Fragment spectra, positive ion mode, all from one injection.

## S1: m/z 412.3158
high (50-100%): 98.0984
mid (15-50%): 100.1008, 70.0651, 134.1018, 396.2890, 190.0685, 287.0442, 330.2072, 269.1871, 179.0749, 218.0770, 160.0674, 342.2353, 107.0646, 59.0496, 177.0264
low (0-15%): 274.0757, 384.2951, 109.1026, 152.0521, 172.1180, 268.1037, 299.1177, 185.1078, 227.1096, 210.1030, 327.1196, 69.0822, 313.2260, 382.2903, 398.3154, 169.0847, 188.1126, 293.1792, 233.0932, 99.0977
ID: Best ion formula, uncertain: C27H42NO2+. This scan alone may not settle the call. tR 1.6 min.

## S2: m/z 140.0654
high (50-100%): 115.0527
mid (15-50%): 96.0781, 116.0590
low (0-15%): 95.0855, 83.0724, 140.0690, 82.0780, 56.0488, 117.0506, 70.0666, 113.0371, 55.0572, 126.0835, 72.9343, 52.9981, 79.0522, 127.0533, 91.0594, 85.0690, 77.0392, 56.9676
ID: Fragments with one fitting formula: 95.0855 C7H11+. tR 1.7 min.

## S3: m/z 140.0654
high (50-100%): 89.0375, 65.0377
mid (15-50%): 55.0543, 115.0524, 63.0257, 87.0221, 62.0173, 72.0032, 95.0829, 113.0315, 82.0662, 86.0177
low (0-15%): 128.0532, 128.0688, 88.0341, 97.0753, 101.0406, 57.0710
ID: Mass differences fit C5H8 to 72.0032. tR 1.7 min.

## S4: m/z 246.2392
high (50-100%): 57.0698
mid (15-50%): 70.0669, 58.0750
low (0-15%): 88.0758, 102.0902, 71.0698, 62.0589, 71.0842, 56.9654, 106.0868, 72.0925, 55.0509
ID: Best ion formula, uncertain: C14H32NO2+. This scan alone may not settle the call. tR 1.7 min.
Candidates for C14H28O2 [M+NH4]+, with the chance of each: Ethyl dodecanoate, CCCCCCCCCCCC(=O)OCC 0.30 | Methyl tridecanoate, CCCCCCCCCCCCC(=O)OC 0.04 | not listed 0.66
Fragment ions: 57.0698: C4H9+ | 62.0589: C2H8NO+ | 71.0842: C5H11+ | 88.0758: C4H10NO+ | 102.0902: C5H12NO+ | 106.0868: C4H12NO2+

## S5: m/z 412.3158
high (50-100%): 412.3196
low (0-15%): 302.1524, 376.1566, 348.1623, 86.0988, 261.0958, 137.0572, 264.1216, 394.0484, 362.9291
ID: Best ion formula, uncertain: C27H42NO2+. This scan alone may not settle the call. tR 1.7 min.

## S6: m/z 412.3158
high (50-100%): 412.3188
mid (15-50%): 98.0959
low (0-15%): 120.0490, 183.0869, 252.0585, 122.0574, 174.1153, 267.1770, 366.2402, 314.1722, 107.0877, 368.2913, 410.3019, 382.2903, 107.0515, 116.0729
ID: Best ion formula, uncertain: C27H42NO2+. This scan alone may not settle the call. tR 1.7 min.

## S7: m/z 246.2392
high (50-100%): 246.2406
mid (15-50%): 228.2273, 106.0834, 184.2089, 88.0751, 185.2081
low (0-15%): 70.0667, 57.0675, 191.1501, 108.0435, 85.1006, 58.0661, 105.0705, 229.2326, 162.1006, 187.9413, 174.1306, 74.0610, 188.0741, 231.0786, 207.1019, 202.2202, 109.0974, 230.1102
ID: Ion formula C14H32NO2+; adduct and structure open. This scan alone may not settle the call. tR 1.7 min.

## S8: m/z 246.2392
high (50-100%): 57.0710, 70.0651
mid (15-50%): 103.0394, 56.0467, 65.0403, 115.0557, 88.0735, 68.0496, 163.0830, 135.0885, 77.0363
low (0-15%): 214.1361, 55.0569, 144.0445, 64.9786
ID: Ion formula C14H32NO2+; adduct and structure open. This scan alone may not settle the call. tR 1.7 min.

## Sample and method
Source: Antarctic bacteria
Mass spectrometer: Agilent QTOF
Preparation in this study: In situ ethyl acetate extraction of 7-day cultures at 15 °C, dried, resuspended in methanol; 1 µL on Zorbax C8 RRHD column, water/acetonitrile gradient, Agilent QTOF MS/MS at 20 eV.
Run details: treatment: sodium nitroprusside (SNP)
Study: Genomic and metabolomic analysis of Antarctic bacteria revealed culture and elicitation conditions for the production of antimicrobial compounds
